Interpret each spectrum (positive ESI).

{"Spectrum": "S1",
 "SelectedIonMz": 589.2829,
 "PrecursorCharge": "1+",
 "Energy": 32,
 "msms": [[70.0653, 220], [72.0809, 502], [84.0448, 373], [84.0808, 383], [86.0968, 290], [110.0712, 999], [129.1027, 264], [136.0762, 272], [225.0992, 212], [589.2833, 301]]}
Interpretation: C24H41N6O11+; most likely C24H40N6O11 as [M+H]+. No structure assigned. This scan alone may not settle the call. RT 5.0 min.
Fragment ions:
589.2833 C24H41N6O11+ precursor
225.0992 C9H13N4O3+
136.0762 C8H10NO+
129.1027 C6H13N2O+
110.0712 C5H8N3+
86.0968 C5H12N+
84.0808 C5H10N+
84.0448 C4H6NO+
72.0809 C4H10N+
70.0653 C4H8N+

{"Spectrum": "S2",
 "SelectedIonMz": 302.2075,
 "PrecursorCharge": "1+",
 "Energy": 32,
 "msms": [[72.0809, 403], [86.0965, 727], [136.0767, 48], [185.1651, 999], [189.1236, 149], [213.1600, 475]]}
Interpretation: Tentatively Ile-Val-Ala, CCC(C)C(N)C(=O)NC(C(=O)NC(C)C(=O)O)C(C)C or a related isomer (C14H27N3O4, [M+H]+). RT 5.0 min.
Candidates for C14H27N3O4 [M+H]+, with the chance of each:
0.24 Ile-Val-Ala, CCC(C)C(N)C(=O)NC(C(=O)NC(C)C(=O)O)C(C)C
0.04 Val-Ile-Ala, CCC(C)C(NC(=O)C(N)C(C)C)C(=O)NC(C)C(=O)O
0.03 Leu-Val-Ala, CC(C)CC(N)C(=O)NC(C(=O)NC(C)C(=O)O)C(C)C
0.69 other
Fragment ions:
213.1600 C11H21N2O2+ loss of C3H7NO2
189.1236 C8H17N2O3+
185.1651 C10H21N2O+
136.0767 C8H10NO+
86.0965 C5H12N+
72.0809 C4H10N+

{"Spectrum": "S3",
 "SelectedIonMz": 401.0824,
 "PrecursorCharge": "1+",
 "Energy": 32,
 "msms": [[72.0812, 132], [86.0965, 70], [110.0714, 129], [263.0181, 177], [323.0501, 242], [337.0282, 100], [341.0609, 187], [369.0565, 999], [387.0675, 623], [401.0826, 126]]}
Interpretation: Mass differences fit CH4O to 369.0565, C2H4O2 to 341.0609. Low-mass fragments fit 110.0714 C5H8N3+, 86.0965 C5H12N+, 72.0812 C4H10N+. RT 5.0 min.

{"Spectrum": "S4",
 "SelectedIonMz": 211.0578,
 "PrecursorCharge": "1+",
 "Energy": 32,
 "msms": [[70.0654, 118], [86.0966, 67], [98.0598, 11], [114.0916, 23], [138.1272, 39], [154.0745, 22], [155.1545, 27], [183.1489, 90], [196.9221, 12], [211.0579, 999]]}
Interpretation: Unknown. RT 5.0 min.

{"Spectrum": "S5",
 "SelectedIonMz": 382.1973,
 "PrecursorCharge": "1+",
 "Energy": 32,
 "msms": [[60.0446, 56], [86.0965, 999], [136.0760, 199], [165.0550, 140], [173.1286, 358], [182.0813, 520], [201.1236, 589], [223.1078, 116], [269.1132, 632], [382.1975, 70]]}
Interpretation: Tentatively Ile-Ser-Tyr, CCC(C)C(N)C(=O)NC(CO)C(=O)NC(Cc1ccc(O)cc1)C(=O)O or a related isomer (C18H27N3O6, [M+H]+). RT 5.0 min.
Candidates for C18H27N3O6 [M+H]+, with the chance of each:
0.54 Ile-Ser-Tyr, CCC(C)C(N)C(=O)NC(CO)C(=O)NC(Cc1ccc(O)cc1)C(=O)O
0.46 other
Fragment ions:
382.1975 C18H28N3O6+ precursor
269.1132 C12H17N2O5+
223.1078 C11H15N2O3+
201.1236 C9H17N2O3+
182.0813 C9H12NO3+
173.1286 C8H17N2O2+
165.0550 C9H9O3+
136.0760 C8H10NO+
86.0965 C5H12N+
60.0446 C2H6NO+

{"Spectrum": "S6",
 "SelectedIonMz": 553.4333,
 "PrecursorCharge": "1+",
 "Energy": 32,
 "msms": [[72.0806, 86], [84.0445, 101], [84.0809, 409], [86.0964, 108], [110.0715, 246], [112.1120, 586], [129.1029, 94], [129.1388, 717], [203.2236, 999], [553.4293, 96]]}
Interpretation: Ranked ion formulas (unconfirmed): C30H57N4O5+ 0.10. Low-mass fragments fit 129.1388 C7H17N2+, 129.1029 C6H13N2O+, 112.1120 C7H14N+, 110.0715 C5H8N3+, 86.0964 C5H12N+, 84.0809 C5H10N+, 84.0445 C4H6NO+, 72.0806 C4H10N+. RT 5.0 min.

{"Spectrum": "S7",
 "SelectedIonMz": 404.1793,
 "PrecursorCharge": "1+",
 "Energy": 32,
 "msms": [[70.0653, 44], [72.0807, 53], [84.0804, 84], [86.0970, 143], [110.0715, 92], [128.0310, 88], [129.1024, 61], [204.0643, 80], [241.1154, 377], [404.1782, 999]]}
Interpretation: Tentatively Tyr-Leu-Ser, CC(C)CC(NC(=O)C(N)Cc1ccc(O)cc1)C(=O)NC(CO)C(=O)O or a related isomer (C18H27N3O6, [M+Na]+). RT 5.0 min.
Fragment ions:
404.1782 C18H27N3NaO6+ precursor
241.1154 C9H18N2NaO4+
129.1024 C6H13N2O+
128.0310 C3H7NNaO3+
110.0715 C5H8N3+
86.0970 C5H12N+
84.0804 C5H10N+
72.0807 C4H10N+
70.0653 C4H8N+

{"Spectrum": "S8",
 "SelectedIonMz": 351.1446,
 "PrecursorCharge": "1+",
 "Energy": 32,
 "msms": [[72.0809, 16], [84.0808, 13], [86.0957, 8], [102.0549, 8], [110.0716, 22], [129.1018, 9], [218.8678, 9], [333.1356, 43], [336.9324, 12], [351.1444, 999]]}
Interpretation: Ranked ion formulas (unconfirmed): C19H19N4O3+ 0.11. Low-mass fragments fit 110.0716 C5H8N3+, 102.0549 C4H8NO2+, 84.0808 C5H10N+, 72.0809 C4H10N+. RT 5.1 min.

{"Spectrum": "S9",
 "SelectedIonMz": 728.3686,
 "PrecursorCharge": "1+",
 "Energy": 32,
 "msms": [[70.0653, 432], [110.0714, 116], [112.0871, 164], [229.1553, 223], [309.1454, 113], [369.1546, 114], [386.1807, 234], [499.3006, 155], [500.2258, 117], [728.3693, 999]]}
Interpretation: Low-mass fragments fit 112.0871 C5H10N3+, 110.0714 C5H8N3+, 70.0653 C4H8N+. RT 5.1 min.

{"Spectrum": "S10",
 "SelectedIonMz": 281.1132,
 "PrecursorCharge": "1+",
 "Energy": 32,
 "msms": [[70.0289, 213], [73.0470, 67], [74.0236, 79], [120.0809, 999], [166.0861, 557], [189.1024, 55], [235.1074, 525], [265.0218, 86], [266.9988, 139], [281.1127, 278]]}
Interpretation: Tentatively beta-aspartyl-phenylalanine, NC(CC(=O)NC(Cc1ccccc1)C(=O)O)C(=O)O (C13H16N2O5, [M+H]+). RT 5.1 min.
Candidates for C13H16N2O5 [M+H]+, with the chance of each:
0.60 beta-aspartyl-phenylalanine, NC(CC(=O)NC(Cc1ccccc1)C(=O)O)C(=O)O
0.05 Asp-Phe, NC(CC(=O)O)C(=O)NC(Cc1ccccc1)C(=O)O
0.35 other
Fragment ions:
281.1127 C13H17N2O5+ precursor
235.1074 C12H15N2O3+ loss of CH2O2
189.1024 C11H13N2O+ loss of C2H4O4
166.0861 C9H12NO2+
120.0809 C8H10N+
74.0236 C2H4NO2+
70.0289 C3H4NO+

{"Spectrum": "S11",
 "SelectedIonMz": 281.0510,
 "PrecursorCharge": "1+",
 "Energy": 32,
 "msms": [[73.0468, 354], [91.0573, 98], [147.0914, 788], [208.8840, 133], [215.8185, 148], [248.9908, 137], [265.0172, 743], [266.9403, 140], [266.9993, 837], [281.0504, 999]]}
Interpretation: Likely siloxane background ion. RT 5.2 min.

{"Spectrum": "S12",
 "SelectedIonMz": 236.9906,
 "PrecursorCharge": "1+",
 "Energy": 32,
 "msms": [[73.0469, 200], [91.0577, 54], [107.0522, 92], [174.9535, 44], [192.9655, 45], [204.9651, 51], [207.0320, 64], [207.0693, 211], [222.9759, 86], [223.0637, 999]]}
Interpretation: Likely siloxane background ion. The spectrum may be mixed. RT 5.2 min.

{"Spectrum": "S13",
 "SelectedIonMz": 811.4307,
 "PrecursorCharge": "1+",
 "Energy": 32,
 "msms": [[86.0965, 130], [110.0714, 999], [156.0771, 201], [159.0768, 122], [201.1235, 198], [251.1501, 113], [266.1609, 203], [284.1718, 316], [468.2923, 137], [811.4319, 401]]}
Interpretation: Low-mass fragments fit 159.0768 C6H11N2O3+, 156.0771 C6H10N3O2+, 110.0714 C5H8N3+, 86.0965 C5H12N+. RT 5.2 min.

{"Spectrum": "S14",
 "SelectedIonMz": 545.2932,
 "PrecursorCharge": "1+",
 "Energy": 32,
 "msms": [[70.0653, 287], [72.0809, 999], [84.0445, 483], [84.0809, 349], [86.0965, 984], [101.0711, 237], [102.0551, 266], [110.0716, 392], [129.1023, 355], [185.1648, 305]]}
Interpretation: Ranked ion formulas (unconfirmed): C23H41N6O9+ 0.52. Top candidate: [M+H]+ of C23H40N6O9. Under C23H41N6O9+: peaks explained: 185.1648 C10H21N2O+, 129.1023 C6H13N2O+, 110.0716 C5H8N3+, 102.0551 C4H8NO2+, 101.0711 C4H9N2O+, 86.0965 C5H12N+, 84.0809 C5H10N+, 84.0445 C4H6NO+, 72.0809 C4H10N+, 70.0653 C4H8N+. The spectrum may be mixed. RT 5.2 min.

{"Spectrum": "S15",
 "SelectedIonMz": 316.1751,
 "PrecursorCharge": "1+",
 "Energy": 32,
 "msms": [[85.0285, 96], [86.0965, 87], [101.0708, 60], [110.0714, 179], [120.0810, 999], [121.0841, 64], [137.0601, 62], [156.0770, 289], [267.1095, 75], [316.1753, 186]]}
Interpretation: A weak lead: CAR 8:2;O2, C15H25NO6, [M+H]+. RT 5.2 min.
Fragment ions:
316.1753 C15H26NO6+ precursor
137.0601 C8H9O2+
120.0810 C8H10N+
86.0965 C5H12N+
85.0285 C4H5O2+

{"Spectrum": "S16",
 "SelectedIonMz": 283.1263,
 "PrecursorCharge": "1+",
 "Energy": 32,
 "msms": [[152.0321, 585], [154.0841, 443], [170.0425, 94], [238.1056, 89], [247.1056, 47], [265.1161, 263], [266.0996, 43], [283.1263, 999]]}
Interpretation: Tentatively gamma-Glutamylleucine, CC(C)CC(NC(=O)CCC(N)C(=O)O)C(=O)O or a related isomer (C11H20N2O5, [M+Na]+). RT 5.2 min.
Candidates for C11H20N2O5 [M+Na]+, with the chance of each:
0.15 gamma-Glutamylleucine, CC(C)CC(NC(=O)CCC(N)C(=O)O)C(=O)O
0.05 gamma-Glu-Ile, CCC(C)C(NC(=O)CCC(N)C(=O)O)C(=O)O
0.80 other
Fragment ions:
283.1263 C11H20N2NaO5+ precursor
266.0996 C11H17NNaO5+ loss of NH3
265.1161 C11H18N2NaO4+ loss of H2O
238.1056 C10H17NNaO4+ loss of CH3NO
170.0425 C5H9NNaO4+
154.0841 C6H13NNaO2+
152.0321 C5H7NNaO3+

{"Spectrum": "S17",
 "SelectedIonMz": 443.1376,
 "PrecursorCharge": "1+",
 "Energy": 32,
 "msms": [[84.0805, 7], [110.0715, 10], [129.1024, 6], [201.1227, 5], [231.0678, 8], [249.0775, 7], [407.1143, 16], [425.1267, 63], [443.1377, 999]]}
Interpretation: Ranked ion formulas (unconfirmed): C22H16FN8O2+ 0.50. Mass differences fit H2O to 425.1267. Low-mass fragments fit 129.1024 C6H13N2O+, 110.0715 C5H8N3+, 84.0805 C5H10N+. RT 5.3 min.

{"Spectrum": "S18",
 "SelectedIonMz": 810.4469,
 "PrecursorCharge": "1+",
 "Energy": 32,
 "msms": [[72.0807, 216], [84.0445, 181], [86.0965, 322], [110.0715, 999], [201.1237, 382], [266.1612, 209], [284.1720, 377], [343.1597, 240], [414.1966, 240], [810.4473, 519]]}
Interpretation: C35H60N11O11+; most likely C35H59N11O11 as [M+H]+. No structure assigned. RT 5.3 min.
Fragment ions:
810.4473 C35H60N11O11+ precursor
284.1720 C12H22N5O3+
266.1612 C12H20N5O2+
201.1237 C9H17N2O3+
110.0715 C5H8N3+
86.0965 C5H12N+
84.0445 C4H6NO+
72.0807 C4H10N+

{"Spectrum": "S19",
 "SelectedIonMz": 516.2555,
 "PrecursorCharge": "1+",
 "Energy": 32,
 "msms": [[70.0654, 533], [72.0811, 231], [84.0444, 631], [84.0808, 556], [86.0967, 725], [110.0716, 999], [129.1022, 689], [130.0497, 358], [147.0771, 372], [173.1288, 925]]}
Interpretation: Ranked ion formulas (unconfirmed): C23H38N3O10+ 0.53. Top candidate: [M+H]+ of C23H37N3O10. Under C23H38N3O10+: main product ions: 173.1288 C8H17N2O2+, 147.0771 C5H11N2O3+, 130.0497 C5H8NO3+, 129.1022 C6H13N2O+, 110.0716 C5H8N3+, 86.0967 C5H12N+, 84.0808 C5H10N+, 84.0444 C4H6NO+, 72.0811 C4H10N+, 70.0654 C4H8N+. The spectrum may be mixed. RT 5.3 min.

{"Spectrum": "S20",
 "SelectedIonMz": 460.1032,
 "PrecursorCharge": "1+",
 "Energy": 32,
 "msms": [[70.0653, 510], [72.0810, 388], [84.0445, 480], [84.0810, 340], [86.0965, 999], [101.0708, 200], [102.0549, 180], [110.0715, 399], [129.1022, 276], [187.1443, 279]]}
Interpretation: Ranked ion formulas (unconfirmed): C17H24N3O8P2+ 0.21. Low-mass fragments fit 129.1022 C6H13N2O+, 110.0715 C5H8N3+, 102.0549 C4H8NO2+, 101.0708 C4H9N2O+, 86.0965 C5H12N+, 84.0810 C5H10N+, 84.0445 C4H6NO+, 72.0810 C4H10N+, 70.0653 C4H8N+. The spectrum may be mixed. RT 5.3 min.

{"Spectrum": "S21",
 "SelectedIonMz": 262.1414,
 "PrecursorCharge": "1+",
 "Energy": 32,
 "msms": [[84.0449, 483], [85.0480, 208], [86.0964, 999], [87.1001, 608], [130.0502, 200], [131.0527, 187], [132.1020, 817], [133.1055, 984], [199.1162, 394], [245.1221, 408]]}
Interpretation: Low-mass fragments fit 132.1020 C6H14NO2+, 130.0502 C5H8NO3+, 86.0964 C5H12N+, 84.0449 C4H6NO+. The spectrum may be mixed. RT 5.3 min.

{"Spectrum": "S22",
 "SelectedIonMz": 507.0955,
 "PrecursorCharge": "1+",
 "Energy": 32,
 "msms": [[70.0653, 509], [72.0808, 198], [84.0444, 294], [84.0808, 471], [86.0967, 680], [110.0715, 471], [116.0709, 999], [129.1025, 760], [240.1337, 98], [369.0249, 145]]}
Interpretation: Low-mass fragments fit 129.1025 C6H13N2O+, 116.0709 C5H10NO2+, 110.0715 C5H8N3+, 86.0967 C5H12N+, 84.0808 C5H10N+, 84.0444 C4H6NO+, 72.0808 C4H10N+, 70.0653 C4H8N+. The spectrum may be mixed. RT 5.3 min.

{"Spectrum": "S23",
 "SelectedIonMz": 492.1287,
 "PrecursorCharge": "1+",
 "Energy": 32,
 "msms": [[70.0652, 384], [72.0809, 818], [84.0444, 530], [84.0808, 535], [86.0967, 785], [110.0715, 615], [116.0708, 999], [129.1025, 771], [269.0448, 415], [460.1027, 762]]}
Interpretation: Ranked ion formulas (unconfirmed): C18H26N3O11S+ 0.08. Mass differences fit CH4O to 460.1027. Low-mass fragments fit 129.1025 C6H13N2O+, 116.0708 C5H10NO2+, 110.0715 C5H8N3+, 86.0967 C5H12N+, 84.0808 C5H10N+, 84.0444 C4H6NO+, 72.0809 C4H10N+, 70.0652 C4H8N+. The spectrum may be mixed. RT 5.3 min.

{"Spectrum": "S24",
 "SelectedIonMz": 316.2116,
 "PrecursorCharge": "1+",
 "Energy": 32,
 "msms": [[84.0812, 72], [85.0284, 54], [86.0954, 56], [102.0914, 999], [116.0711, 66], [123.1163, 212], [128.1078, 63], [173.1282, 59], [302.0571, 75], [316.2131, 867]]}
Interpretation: C16H30NO5+; most likely C16H29NO5 as [M+H]+. No structure assigned. RT 5.3 min.
Candidates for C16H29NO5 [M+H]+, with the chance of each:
0.11 COC(=O)CCC(=O)OCCN1C(C)(C)CC(O)CC1(C)C
0.03 CC1(C)CC(OC(=O)CCCC(=O)O)CC(C)(C)N1CCO (in silico)
0.03 COC(=O)CCC(=O)OC1CC(C)(C)N(CCO)C(C)(C)C1 (in silico)
0.83 other
Fragment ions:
316.2131 C16H30NO5+ precursor
128.1078 C7H14NO+
123.1163 C9H15+
116.0711 C5H10NO2+
102.0914 C5H12NO+
85.0284 C4H5O2+
84.0812 C5H10N+

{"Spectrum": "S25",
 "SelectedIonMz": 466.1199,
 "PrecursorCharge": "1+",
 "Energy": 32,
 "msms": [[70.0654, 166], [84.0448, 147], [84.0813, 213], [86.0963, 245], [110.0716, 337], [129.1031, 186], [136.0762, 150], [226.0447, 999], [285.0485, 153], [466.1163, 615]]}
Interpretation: Low-mass fragments fit 136.0762 C8H10NO+, 110.0716 C5H8N3+, 86.0963 C5H12N+, 84.0813 C5H10N+, 84.0448 C4H6NO+, 70.0654 C4H8N+. RT 5.3 min.

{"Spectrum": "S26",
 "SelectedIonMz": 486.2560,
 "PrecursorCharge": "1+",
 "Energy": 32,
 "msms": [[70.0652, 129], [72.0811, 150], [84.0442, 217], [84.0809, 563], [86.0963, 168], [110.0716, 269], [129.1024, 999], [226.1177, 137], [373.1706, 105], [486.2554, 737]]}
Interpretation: Tentative composition C21H36N5O8+. The spectrum may be mixed. RT 5.4 min.
Fragment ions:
486.2554 C21H36N5O8+ precursor
129.1024 C6H13N2O+
110.0716 C5H8N3+
86.0963 C5H12N+
84.0809 C5H10N+
84.0442 C4H6NO+
72.0811 C4H10N+
70.0652 C4H8N+

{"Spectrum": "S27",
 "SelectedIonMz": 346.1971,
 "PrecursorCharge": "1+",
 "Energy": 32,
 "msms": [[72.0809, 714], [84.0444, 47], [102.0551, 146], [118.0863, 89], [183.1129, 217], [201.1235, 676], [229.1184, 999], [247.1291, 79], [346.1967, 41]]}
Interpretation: C15H28N3O6+; most likely C15H27N3O6 as [M+H]+. No structure assigned. RT 5.4 min.
Candidates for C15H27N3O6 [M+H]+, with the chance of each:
0.28 Val-Glu-Val, CC(C)C(N)C(=O)NC(CCC(=O)O)C(=O)NC(C(=O)O)C(C)C
0.10 Glu-Val-Val, CC(C)C(NC(=O)C(NC(=O)C(N)CCC(=O)O)C(C)C)C(=O)O
0.62 other
Fragment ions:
346.1967 C15H28N3O6+ precursor
247.1291 C10H19N2O5+ loss of C5H9NO
229.1184 C10H17N2O4+
201.1235 C9H17N2O3+
183.1129 C9H15N2O2+
118.0863 C5H12NO2+
102.0551 C4H8NO2+
84.0444 C4H6NO+
72.0809 C4H10N+

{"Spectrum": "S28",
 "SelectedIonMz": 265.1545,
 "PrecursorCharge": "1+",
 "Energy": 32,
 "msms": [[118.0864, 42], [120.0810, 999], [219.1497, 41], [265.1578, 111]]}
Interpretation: Likely Phenylalanylvaline, CC(C)C(NC(=O)C(N)Cc1ccccc1)C(=O)O or a close isomer (C14H20N2O3, [M+H]+). RT 5.4 min.
Candidates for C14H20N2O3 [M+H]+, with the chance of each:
0.77 Phenylalanylvaline, CC(C)C(NC(=O)C(N)Cc1ccccc1)C(=O)O
0.23 other
Fragment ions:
265.1578 C14H21N2O3+ precursor
219.1497 C13H19N2O+ loss of CH2O2
120.0810 C8H10N+
118.0864 C5H12NO2+

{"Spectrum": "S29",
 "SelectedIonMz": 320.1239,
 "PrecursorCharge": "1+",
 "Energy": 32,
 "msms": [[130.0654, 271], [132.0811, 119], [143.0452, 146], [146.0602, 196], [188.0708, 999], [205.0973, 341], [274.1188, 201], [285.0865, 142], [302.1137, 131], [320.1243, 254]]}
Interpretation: Tentatively aspartyltryptophan, NC(CC(=O)O)C(=O)NC(Cc1c[nH]c2ccccc12)C(=O)O or a related isomer (C15H17N3O5, [M+H]+). RT 5.4 min.
Candidates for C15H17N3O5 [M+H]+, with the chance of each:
0.56 aspartyltryptophan, NC(CC(=O)O)C(=O)NC(Cc1c[nH]c2ccccc12)C(=O)O
0.04 NC(CC(=O)NC(Cc1c[nH]c2ccccc12)C(=O)O)C(=O)O
0.40 other
Fragment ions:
320.1243 C15H18N3O5+ precursor
302.1137 C15H16N3O4+ loss of H2O
285.0865 C15H13N2O4+ loss of H2O + NH3
274.1188 C14H16N3O3+ loss of CH2O2
205.0973 C11H13N2O2+
188.0708 C11H10NO2+
146.0602 C9H8NO+
143.0452 C5H7N2O3+
132.0811 C9H10N+
130.0654 C9H8N+

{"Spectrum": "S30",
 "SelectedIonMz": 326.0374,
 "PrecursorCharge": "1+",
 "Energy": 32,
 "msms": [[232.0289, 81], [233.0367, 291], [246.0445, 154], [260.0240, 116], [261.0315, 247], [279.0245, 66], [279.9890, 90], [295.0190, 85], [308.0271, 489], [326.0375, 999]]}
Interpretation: Likely Urothion, CSc1c(C(O)CO)sc2nc3nc(N)[nH]c(=O)c3nc12 (C11H11N5O3S2, [M+H]+). RT 5.4 min.
Candidates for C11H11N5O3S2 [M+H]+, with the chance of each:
0.76 Urothion, CSc1c(C(O)CO)sc2nc3nc(N)[nH]c(=O)c3nc12
0.24 other
Fragment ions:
326.0375 C11H12N5O3S2+ precursor
308.0271 C11H10N5O2S2+ loss of H2O
295.0190 C10H9N5O2S2+•
279.0245 C10H9N5OS2+•
261.0315 C10H7N5O2S+•
260.0240 C10H6N5O2S+ loss of CH6OS
246.0445 C10H8N5OS+ loss of CH4O2S
233.0367 C9H7N5OS+•
232.0289 C9H6N5OS+ loss of C2H6O2S

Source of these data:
Organism or sample type: Homo sapiens
Acquired on: Thermo Q Exactive HF-X Orbitrap
Clinical group: low semen quality
Birth outcome: Live birth
Material: seminal plasma
Run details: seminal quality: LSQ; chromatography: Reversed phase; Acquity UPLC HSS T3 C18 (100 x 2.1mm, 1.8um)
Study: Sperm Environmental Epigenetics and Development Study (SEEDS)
